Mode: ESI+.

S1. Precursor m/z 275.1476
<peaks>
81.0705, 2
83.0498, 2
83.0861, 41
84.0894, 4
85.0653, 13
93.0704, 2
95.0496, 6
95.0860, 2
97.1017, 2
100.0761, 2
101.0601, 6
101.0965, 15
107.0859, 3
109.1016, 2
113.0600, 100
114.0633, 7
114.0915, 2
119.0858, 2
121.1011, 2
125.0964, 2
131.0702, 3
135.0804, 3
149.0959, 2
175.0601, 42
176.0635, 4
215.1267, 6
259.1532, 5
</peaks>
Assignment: Fragments with one fitting formula: 113.0600 C6H9O2+, 101.0965 C6H13O+, 101.0601 C5H9O2+, 95.0496 C6H7O+, 85.0653 C5H9O+, 83.0861 C6H11+. Observed at 3.1 min.

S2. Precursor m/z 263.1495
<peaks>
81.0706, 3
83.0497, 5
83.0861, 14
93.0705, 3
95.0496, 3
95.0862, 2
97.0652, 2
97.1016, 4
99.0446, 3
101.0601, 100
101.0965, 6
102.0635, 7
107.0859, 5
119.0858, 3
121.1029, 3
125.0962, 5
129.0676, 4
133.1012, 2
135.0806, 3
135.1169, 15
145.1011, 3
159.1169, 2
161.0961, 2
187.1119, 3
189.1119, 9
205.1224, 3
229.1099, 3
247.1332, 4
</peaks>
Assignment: Losses from the precursor: C6H12O6 to 83.0861. Candidate ion formulas, none certain: C12H23O6+ (score 0.51, explains 74%); C13H19N4O2+ (score 0.22, explains 82%). Top candidate: [M+H]+ of C12H22O6. Assuming C12H23O6+: assigned ions: 189.1119 C9H17O4+, 135.1169 C10H15+, 125.0962 C8H13O+, 107.0859 C8H11+, 101.0965 C6H13O+, 101.0601 C5H9O2+, 83.0861 C6H11+, 83.0497 C5H7O+. Observed at 3.1 min.

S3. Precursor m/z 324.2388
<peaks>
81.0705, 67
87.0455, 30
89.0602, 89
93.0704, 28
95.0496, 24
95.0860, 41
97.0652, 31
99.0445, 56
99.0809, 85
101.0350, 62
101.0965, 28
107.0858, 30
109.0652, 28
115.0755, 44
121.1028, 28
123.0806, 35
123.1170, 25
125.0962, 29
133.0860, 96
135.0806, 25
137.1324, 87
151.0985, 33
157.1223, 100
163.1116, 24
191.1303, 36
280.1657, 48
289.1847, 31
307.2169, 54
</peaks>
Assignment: Fragments with one fitting formula: 123.1170 C9H15+, 109.0652 C7H9O+, 107.0858 C8H11+, 101.0965 C6H13O+, 99.0809 C6H11O+, 99.0445 C5H7O2+, 97.0652 C6H9O+, 95.0860 C7H11+, 95.0496 C6H7O+, 93.0704 C7H9+, 89.0602 C4H9O2+, 81.0705 C6H9+. Possible markers: 89.0602 (polyethylene glycol unit). Candidate ion formulas, none certain: C15H34NO6+ (score 0.25, explains 77%). Observed at 3.1 min.

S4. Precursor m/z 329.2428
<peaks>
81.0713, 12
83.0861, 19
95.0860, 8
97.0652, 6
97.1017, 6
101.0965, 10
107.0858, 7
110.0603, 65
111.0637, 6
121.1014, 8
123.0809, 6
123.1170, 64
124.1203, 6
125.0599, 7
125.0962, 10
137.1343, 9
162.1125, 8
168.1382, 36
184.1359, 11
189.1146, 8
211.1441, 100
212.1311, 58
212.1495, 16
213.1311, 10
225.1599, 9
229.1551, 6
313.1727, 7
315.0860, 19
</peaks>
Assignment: Fragments with one fitting formula: 123.1170 C9H15+, 123.0809 C8H11O+, 121.1014 C9H13+, 110.0603 C6H8NO+, 107.0858 C8H11+, 101.0965 C6H13O+, 97.1017 C7H13+, 97.0652 C6H9O+, 95.0860 C7H11+, 83.0861 C6H11+. Candidate ion formulas, none certain: C17H33N2O4+ (score 0.30, explains 73%). Observed at 3.3 min.

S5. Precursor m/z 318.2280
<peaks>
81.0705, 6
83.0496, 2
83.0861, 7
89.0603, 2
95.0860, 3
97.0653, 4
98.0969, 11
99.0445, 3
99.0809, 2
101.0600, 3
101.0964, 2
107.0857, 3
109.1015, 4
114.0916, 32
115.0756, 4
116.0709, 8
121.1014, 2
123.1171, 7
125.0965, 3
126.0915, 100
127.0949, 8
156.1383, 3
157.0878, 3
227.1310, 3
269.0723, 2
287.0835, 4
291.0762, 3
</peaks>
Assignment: Candidate ion formulas, none certain: C16H32NO5+ (score 0.67, explains 84%). Assuming C16H32NO5+: peaks explained: 126.0915 C7H12NO+, 123.1171 C9H15+, 116.0709 C5H10NO2+, 114.0916 C6H12NO+, 109.1015 C8H13+, 98.0969 C6H12N+, 97.0653 C6H9O+, 83.0861 C6H11+, 81.0705 C6H9+. Observed at 3.2 min.

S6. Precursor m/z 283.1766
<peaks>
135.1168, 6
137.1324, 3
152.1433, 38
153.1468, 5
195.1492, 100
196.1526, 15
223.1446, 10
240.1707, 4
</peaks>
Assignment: Fragments with one fitting formula: 152.1433 C10H18N+, 135.1168 C10H15+. Candidate ion formulas, none certain: C13H23N4O3+ (score 0.34, explains 84%). Observed at 3.0 min.

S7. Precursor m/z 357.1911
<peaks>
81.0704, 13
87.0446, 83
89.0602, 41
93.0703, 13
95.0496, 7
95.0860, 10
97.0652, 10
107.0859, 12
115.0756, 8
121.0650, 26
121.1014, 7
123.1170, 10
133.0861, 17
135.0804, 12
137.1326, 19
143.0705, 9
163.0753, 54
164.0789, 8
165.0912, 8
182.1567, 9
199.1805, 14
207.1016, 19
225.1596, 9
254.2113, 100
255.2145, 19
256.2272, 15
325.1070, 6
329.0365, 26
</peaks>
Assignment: Fragments with one fitting formula: 137.1326 C10H17+, 123.1170 C9H15+, 121.1014 C9H13+, 107.0859 C8H11+, 97.0652 C6H9O+, 95.0860 C7H11+, 95.0496 C6H7O+, 93.0703 C7H9+, 89.0602 C4H9O2+, 87.0446 C4H7O2+, 81.0704 C6H9+. Possible markers: 89.0602 (polyethylene glycol unit). Observed at 3.0 min.

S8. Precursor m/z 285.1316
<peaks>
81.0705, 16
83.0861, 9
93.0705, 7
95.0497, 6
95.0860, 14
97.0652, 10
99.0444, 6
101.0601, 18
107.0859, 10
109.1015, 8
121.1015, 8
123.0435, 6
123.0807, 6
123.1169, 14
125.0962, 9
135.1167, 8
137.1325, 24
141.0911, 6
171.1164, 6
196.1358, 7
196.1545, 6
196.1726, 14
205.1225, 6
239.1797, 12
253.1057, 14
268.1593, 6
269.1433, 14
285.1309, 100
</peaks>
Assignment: Losses from the precursor: CH4O to 253.1057. Fragments with one fitting formula: 171.1164 C13H15+, 137.1325 C10H17+, 135.1167 C10H15+, 123.1169 C9H15+, 121.1015 C9H13+, 109.1015 C8H13+, 107.0859 C8H11+, 101.0601 C5H9O2+, 99.0444 C5H7O2+, 97.0652 C6H9O+, 95.0860 C7H11+, 95.0497 C6H7O+, 93.0705 C7H9+, 83.0861 C6H11+, 81.0705 C6H9+. Observed at 3.1 min.

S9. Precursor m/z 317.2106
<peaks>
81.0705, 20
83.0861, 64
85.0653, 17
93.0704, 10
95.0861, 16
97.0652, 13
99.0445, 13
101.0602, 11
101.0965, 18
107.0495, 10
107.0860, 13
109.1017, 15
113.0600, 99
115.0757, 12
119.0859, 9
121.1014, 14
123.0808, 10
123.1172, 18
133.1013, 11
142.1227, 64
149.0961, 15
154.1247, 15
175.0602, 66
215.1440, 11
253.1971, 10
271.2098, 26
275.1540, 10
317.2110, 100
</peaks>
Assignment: C20H29O3+; most likely C20H28O3 as [M+H]+. No structure assigned. (p = 0.84). Observed at 3.4 min.
Ranked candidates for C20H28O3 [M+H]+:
Hardwickic acid, CC1CCC2(C)C(C(=O)O)=CCCC2C1(C)CCc1ccoc1 (4%)
C=C1CCC2C(C)(C(=O)O)CCCC2(C)C1CCc1ccoc1 (4%)
5,6-epoxyretinoate, CC(C=CC12OC1(C)CCCC2(C)C)=CC=CC(C)=CC(=O)O (3%)
none of these (89%)
Peaks:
81.0705 = C6H9+
83.0861 = C6H11+
85.0653 = C5H9O+
93.0704 = C7H9+
95.0861 = C7H11+
97.0652 = C6H9O+
99.0445 = C5H7O2+
101.0602 = C5H9O2+
101.0965 = C6H13O+
107.0495 = C7H7O+
107.0860 = C8H11+
109.1017 = C8H13+
113.0600 = C6H9O2+
115.0757 = C6H11O2+
119.0859 = C9H11+
121.1014 = C9H13+
123.0808 = C8H11O+
123.1172 = C9H15+
149.0961 = C10H13O+
215.1440 = C15H19O+
317.2110 = precursor

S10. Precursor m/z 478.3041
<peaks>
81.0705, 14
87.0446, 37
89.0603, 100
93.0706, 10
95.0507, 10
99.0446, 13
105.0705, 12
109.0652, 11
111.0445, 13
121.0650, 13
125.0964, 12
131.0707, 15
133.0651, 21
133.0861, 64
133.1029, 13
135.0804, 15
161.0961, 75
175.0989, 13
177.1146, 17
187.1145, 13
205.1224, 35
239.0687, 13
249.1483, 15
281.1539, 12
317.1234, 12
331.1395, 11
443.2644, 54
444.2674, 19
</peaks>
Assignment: Fragments with one fitting formula: 131.0707 C6H11O3+, 125.0964 C8H13O+, 111.0445 C6H7O2+, 109.0652 C7H9O+, 105.0705 C8H9+, 99.0446 C5H7O2+, 93.0706 C7H9+, 89.0603 C4H9O2+, 87.0446 C4H7O2+, 81.0705 C6H9+. Possible markers: 89.0603 (polyethylene glycol unit). Observed at 3.1 min.

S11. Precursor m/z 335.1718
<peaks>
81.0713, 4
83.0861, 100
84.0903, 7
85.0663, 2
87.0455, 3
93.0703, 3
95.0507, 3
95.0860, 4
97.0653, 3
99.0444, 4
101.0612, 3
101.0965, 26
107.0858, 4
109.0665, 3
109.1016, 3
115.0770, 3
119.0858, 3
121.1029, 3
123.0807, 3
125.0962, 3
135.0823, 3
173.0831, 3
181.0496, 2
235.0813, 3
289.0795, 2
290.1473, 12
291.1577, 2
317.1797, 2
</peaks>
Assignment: Fragments with one fitting formula: 101.0965 C6H13O+, 83.0861 C6H11+. Observed at 3.1 min.

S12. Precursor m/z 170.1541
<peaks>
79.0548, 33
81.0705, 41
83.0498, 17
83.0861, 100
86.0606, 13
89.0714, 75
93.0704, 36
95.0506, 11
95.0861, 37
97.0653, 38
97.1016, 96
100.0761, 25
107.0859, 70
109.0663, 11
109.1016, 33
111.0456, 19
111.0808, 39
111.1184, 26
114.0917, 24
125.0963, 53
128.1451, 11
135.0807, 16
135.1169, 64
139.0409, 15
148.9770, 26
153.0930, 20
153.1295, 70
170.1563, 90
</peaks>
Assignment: Losses from the precursor: H2O + NH3 to 135.1169, C2H7N to 125.0963, C4H8 to 114.0917, C3H9N to 111.0808. Fragments with one fitting formula: 114.0917 C6H12NO+, 111.0808 C7H11O+, 109.1016 C8H13+, 100.0761 C5H10NO+, 97.1016 C7H13+, 97.0653 C6H9O+, 95.0861 C7H11+, 86.0606 C4H8NO+, 83.0861 C6H11+, 83.0498 C5H7O+, 81.0705 C6H9+. Observed at 3.1 min.

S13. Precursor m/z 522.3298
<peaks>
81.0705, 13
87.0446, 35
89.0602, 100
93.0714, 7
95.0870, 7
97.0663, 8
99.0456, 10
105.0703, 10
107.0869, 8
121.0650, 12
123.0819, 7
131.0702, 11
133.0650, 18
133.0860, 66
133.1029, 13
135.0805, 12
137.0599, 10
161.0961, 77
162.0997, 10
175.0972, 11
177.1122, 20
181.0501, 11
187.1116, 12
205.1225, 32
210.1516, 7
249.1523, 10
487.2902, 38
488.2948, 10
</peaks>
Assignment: Fragments with one fitting formula: 105.0703 C8H9+, 89.0602 C4H9O2+, 87.0446 C4H7O2+, 81.0705 C6H9+. Possible markers: 89.0602 (polyethylene glycol unit). Candidate ion formulas, none certain: C25H48NO10+ (score 0.11, explains 86%). Observed at 3.2 min.

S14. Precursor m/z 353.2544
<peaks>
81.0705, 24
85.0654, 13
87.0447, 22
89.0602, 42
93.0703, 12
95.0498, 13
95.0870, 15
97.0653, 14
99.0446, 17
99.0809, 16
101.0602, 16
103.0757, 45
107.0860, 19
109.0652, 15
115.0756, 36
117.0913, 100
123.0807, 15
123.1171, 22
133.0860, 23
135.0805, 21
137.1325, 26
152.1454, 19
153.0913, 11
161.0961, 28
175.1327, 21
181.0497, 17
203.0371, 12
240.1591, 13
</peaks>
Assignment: Best ion formula, uncertain: C18H33N4O3+. This ion alone may not settle the call. (p = 0.65). Observed at 3.0 min.
Peaks:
81.0705 = C6H9+
85.0654 = C5H9O+
87.0447 = C4H7O2+
93.0703 = C7H9+
95.0498 = C6H7O+
97.0653 = C6H9O+
99.0446 = C5H7O2+
99.0809 = C6H11O+
101.0602 = C5H9O2+
103.0757 = C5H11O2+
107.0860 = C8H11+
109.0652 = C7H9O+
115.0756 = C6H11O2+
117.0913 = C6H13O2+
123.0807 = C8H11O+
123.1171 = C9H15+
135.0805 = C9H11O+
137.1325 = C10H17+
153.0913 = C9H13O2+
161.0961 = C11H13O+
175.1327 = C9H19O3+
240.1591 = C13H22NO3+

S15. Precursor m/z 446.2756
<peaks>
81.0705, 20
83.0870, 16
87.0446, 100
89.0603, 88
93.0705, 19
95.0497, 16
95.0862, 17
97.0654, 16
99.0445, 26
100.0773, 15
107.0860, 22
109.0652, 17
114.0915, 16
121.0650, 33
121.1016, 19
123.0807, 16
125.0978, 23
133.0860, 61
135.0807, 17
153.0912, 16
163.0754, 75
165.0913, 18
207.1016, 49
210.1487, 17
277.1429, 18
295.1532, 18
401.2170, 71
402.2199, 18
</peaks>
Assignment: Best ion formula, uncertain: C22H40NO8+. (p = 0.65). Observed at 3.1 min.
Peaks:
81.0705 = C6H9+
87.0446 = C4H7O2+
89.0603 = C4H9O2+
93.0705 = C7H9+
95.0497 = C6H7O+
95.0862 = C7H11+
97.0654 = C6H9O+
99.0445 = C5H7O2+
107.0860 = C8H11+
109.0652 = C7H9O+
121.0650 = C8H9O+
121.1016 = C9H13+
123.0807 = C8H11O+
135.0807 = C9H11O+
153.0912 = C9H13O2+
163.0754 = C10H11O2+
165.0913 = C10H13O2+
207.1016 = C12H15O3+
210.1487 = C12H20NO2+
401.2170 = C20H33O8+

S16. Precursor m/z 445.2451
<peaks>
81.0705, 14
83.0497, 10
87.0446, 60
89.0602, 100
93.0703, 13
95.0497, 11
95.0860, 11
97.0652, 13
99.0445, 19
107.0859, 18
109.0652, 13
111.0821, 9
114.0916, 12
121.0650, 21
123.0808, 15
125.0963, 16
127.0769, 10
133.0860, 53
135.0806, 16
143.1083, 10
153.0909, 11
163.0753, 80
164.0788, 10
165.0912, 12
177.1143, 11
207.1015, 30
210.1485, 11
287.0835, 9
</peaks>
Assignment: Fragments with one fitting formula: 123.0808 C8H11O+, 114.0916 C6H12NO+, 109.0652 C7H9O+, 107.0859 C8H11+, 99.0445 C5H7O2+, 97.0652 C6H9O+, 95.0860 C7H11+, 95.0497 C6H7O+, 93.0703 C7H9+, 89.0602 C4H9O2+, 87.0446 C4H7O2+, 83.0497 C5H7O+, 81.0705 C6H9+. Possible markers: 89.0602 (polyethylene glycol unit). Candidate ion formulas, none certain: C23H33N4O5+ (score 0.14, explains 100%). Observed at 3.2 min.

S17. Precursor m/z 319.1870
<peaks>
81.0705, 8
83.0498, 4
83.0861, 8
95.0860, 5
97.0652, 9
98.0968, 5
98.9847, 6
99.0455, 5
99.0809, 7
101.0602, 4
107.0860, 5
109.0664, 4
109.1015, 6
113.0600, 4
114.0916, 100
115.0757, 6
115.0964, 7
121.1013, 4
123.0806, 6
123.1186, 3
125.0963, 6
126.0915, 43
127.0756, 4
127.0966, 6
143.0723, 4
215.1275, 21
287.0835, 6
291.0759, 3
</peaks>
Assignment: Fragments with one fitting formula: 115.0757 C6H11O2+, 114.0916 C6H12NO+, 109.1015 C8H13+, 107.0860 C8H11+, 99.0809 C6H11O+, 98.0968 C6H12N+, 97.0652 C6H9O+, 95.0860 C7H11+, 83.0861 C6H11+, 81.0705 C6H9+. Candidate ion formulas, none certain: C14H27N2O6+ (score 0.19, explains 81%). Observed at 3.1 min.

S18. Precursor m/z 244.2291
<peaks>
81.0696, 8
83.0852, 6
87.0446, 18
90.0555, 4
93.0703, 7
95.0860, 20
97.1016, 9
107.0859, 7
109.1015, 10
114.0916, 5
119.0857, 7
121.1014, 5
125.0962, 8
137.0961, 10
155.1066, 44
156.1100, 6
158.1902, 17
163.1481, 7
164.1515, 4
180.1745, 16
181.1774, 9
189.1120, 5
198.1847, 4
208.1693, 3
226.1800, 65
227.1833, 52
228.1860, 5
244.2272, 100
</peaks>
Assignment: Fragments with one fitting formula: 114.0916 C6H12NO+, 97.1016 C7H13+, 90.0555 C3H8NO2+, 87.0446 C4H7O2+. Observed at 3.2 min.

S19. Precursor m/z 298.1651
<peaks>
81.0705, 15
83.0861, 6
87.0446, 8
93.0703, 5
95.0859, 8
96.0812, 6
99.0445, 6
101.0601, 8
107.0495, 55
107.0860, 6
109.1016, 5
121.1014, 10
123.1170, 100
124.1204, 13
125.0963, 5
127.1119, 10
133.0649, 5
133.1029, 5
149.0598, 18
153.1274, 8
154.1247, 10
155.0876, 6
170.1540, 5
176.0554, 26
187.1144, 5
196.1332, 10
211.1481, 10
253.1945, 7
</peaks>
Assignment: Best ion formula, uncertain: C15H24NO5+. (p = 0.89). Observed at 3.2 min.
Peaks:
81.0705 = C6H9+
83.0861 = C6H11+
87.0446 = C4H7O2+
93.0703 = C7H9+
95.0859 = C7H11+
96.0812 = C6H10N+
99.0445 = C5H7O2+
101.0601 = C5H9O2+
107.0495 = C7H7O+
107.0860 = C8H11+
109.1016 = C8H13+
121.1014 = C9H13+
123.1170 = C9H15+
125.0963 = C8H13O+
127.1119 = C8H15O+
133.0649 = C9H9O+
149.0598 = C9H9O2+
153.1274 = C10H17O+
170.1540 = C10H20NO+
176.0554 = C6H10NO5+
196.1332 = C11H18NO2+

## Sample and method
Source given for the study: environmental samples
Instrument: Q Exactive
Preparation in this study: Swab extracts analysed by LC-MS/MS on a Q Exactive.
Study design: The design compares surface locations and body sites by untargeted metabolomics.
Material: car surface swab
Area: back
Study: MS Human habitat Group 3
